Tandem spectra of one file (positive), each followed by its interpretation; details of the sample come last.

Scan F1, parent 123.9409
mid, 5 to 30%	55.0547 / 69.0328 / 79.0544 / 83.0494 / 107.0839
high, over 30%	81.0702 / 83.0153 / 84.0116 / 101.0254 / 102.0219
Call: Not annotated. Retention time: 7.5 min. Energy setting: 40.

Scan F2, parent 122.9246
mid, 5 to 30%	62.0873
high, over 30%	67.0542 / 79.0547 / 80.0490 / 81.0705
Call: No annotation. Retention time: 7.5 min. Energy setting: 40.

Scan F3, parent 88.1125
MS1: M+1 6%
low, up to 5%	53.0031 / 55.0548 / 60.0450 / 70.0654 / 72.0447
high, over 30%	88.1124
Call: Unassigned. Retention time: 7.2 min. Energy setting: 40.

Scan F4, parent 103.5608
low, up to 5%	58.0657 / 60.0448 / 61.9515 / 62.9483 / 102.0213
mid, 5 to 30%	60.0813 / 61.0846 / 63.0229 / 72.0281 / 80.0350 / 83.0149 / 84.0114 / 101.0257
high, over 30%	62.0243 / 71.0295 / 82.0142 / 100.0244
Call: Not annotated. The spectrum may be mixed. Retention time: 7.5 min. Energy setting: 40.

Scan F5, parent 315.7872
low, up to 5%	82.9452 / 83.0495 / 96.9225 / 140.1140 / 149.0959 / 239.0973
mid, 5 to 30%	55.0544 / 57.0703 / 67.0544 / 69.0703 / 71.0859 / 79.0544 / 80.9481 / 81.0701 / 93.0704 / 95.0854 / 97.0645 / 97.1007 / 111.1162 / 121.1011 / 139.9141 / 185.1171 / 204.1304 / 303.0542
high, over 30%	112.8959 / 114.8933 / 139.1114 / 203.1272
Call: Fragments with one fitting formula: 97.1007 C7H13+, 97.0645 C6H9O+, 95.0854 C7H11+, 93.0704 C7H9+, 81.0701 C6H9+, 79.0544 C6H7+, 71.0859 C5H11+, 69.0703 C5H9+, 67.0544 C5H7+, 57.0703 C4H9+, 55.0544 C4H7+. Retention time: 7.4 min. Energy setting: 40.

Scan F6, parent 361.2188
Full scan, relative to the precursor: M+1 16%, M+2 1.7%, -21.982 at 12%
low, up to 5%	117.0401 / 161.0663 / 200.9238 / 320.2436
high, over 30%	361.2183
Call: Ion formula C16H34NaO7+; adduct and structure open. Another ion of the same compound would help confirm this. Retention time: 7.5 min. Energy setting: 40.

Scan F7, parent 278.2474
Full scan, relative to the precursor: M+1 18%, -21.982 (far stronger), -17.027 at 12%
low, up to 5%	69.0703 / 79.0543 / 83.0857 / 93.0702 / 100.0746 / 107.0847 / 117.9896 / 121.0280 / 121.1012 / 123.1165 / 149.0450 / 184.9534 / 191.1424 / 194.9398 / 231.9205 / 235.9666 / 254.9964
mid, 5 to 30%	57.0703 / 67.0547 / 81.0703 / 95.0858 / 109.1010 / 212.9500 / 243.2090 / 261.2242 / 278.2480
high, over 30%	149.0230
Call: Tentative composition C18H32NO+. This spectrum alone may not be enough to confirm it. Much of the strong signal is not assigned to this ion. Retention time: 7.5 min. Energy setting: 40.

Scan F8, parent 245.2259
low, up to 5%	57.0702 [C4H9+] / 97.1012 [C7H13+]
mid, 5 to 30%	55.0547 [C4H7+] / 67.0547 [C5H7+] / 69.0703 [C5H9+] / 79.0544 [C6H7+] / 81.0704 [C6H9+] / 91.0545 [C7H7+] / 93.0703 [C7H9+] / 95.0858 [C7H11+] / 105.0698 [C8H9+] / 107.0856 [C8H11+] / 109.1012 [C8H13+] / 112.8956 / 119.0858 [C9H11+] / 121.1011 [C9H13+] / 133.1010 [C10H13+] / 135.1157 / 139.1117 / 147.1168 [C11H15+ loss of C7H14] / 149.1320 [C11H17+ loss of C7H12] / 161.1328 [C12H17+ loss of C6H12] / 163.1477 [C12H19+ loss of C6H10] / 175.1467 / 185.1175 / 189.1643 [C14H21+ loss of C4H8] / 203.1273
high, over 30%	245.2226
Call: Ion formula C18H29+; adduct and structure open. The spectrum may be mixed. Retention time: 7.5 min. Energy setting: 40.
Candidates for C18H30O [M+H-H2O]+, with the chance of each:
octadeca-7,9,12,15-tetraen-6-ol, CCC=CCC=CCC=CC=CC(O)CCCCC, p=21%
octadeca-3,6,10,12-tetraen-9-ol, CCC=CCC=CCC(O)C=CC=CCCCCC, p=17%
octadeca-4,6,9,12-tetraen-3-ol, CCCCCC=CCC=CCC=CC=CC(O)CC, p=6%
octadeca-3,5,9,12-tetraen-7-ol, CCC=CC=CC(O)CC=CCC=CCCCCC, p=4%
not listed, p=52%

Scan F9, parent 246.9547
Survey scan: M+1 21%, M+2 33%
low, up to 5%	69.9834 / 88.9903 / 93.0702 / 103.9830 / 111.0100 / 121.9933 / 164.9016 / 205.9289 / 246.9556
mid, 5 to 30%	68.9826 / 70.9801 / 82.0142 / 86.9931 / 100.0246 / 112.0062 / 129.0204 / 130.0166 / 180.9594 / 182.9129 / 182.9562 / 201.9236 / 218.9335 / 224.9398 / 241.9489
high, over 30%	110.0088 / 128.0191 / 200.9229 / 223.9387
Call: Likely inorganic or metal-containing ion. Retention time: 7.5 min. Energy setting: 40.

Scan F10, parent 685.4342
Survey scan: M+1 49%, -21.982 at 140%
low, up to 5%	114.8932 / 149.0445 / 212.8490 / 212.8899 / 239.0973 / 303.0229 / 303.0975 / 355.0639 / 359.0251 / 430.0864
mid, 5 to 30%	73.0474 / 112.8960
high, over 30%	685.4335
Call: Ion formula C42H63NaO4P+; adduct and structure open. Another ion of the same compound would help confirm this. Retention time: 7.4 min. Energy setting: 40.

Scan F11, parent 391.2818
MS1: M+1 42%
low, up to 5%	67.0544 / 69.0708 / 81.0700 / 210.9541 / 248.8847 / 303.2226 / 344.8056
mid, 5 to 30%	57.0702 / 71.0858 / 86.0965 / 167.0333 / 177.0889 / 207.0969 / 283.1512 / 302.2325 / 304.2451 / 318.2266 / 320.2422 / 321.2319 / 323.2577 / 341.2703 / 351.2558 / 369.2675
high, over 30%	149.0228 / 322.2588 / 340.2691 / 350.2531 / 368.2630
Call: Fragments with one fitting formula: 86.0965 C5H12N+, 71.0858 C5H11+, 57.0702 C4H9+. Retention time: 7.5 min. Energy setting: 40.

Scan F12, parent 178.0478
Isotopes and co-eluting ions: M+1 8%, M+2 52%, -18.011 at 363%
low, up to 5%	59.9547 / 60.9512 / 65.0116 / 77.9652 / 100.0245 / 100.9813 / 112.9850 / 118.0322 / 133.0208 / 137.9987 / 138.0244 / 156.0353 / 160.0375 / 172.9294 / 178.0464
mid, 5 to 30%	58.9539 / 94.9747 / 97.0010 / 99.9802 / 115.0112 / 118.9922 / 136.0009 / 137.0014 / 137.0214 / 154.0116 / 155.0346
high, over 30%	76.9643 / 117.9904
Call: Losses from the precursor: C3H6 to 136.0009. Retention time: 7.5 min. Energy setting: 40.

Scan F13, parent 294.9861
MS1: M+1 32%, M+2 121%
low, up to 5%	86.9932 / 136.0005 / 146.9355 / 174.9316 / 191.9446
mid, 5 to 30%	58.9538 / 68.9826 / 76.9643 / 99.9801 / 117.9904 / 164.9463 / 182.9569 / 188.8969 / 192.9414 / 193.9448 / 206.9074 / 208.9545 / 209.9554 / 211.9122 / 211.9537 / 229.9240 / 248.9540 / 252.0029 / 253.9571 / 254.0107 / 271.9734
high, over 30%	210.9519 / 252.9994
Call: Likely inorganic or metal-containing ion. Retention time: 7.6 min. Energy setting: 40.

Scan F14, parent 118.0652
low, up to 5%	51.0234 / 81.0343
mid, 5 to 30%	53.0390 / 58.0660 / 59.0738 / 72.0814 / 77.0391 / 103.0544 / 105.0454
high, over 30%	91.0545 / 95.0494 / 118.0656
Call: Ion formula C8H8N+; adduct and structure open. Possibly formed in the source. Retention time: 7.5 min. Energy setting: 40.

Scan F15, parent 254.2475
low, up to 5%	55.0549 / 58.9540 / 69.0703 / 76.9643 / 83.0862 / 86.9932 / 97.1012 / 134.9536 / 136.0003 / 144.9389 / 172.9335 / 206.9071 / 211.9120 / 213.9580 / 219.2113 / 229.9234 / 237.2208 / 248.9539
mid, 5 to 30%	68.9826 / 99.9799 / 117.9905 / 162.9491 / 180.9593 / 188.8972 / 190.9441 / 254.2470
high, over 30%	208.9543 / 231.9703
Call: Ion formula C16H32NO+; adduct and structure open. This scan alone may not settle the call. Much of the strong signal is not assigned to this ion. The spectrum may be mixed. Retention time: 7.5 min. Energy setting: 40.

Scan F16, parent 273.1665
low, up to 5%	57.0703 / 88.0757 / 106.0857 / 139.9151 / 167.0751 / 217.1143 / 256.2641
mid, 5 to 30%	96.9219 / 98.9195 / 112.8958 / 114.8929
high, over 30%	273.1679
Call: Fragments with one fitting formula: 106.0857 C4H12NO2+, 57.0703 C4H9+. Retention time: 7.4 min. Energy setting: 40.

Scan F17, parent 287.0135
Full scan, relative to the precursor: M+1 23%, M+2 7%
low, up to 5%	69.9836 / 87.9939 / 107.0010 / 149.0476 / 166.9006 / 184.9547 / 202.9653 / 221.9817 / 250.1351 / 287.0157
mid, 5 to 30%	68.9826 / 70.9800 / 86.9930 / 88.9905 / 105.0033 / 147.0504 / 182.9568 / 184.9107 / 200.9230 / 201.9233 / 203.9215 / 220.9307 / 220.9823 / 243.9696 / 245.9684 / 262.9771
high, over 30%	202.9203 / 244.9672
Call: Likely inorganic or metal-containing ion. Retention time: 7.6 min. Energy setting: 40.

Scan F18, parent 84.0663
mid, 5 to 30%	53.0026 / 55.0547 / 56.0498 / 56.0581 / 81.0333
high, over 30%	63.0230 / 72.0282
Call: Not annotated. The spectrum may be mixed. Retention time: 7.5 min. Energy setting: 40.

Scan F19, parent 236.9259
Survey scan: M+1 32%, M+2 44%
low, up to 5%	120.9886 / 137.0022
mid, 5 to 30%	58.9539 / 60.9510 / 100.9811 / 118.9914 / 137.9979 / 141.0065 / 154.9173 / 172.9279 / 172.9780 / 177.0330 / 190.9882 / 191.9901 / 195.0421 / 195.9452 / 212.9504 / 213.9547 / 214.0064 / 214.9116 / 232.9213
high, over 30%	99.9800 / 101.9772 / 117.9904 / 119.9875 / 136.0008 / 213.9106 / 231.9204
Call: Likely inorganic or metal-containing ion. Retention time: 7.6 min. Energy setting: 40.

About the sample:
Sample origin: Homo sapiens
MS platform: Thermo Orbitrap Exploris 120
Preparation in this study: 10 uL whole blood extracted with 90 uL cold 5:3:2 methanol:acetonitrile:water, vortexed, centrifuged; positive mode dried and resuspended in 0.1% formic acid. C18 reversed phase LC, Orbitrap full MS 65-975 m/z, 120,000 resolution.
Material: whole blood
Method: positive ion mode, C18
Run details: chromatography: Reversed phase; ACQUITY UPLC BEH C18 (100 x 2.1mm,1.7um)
Title: Metabolomics characterization of blood samples from patients with maple syrup urine disease (MSUD) in comparison to healthy controls
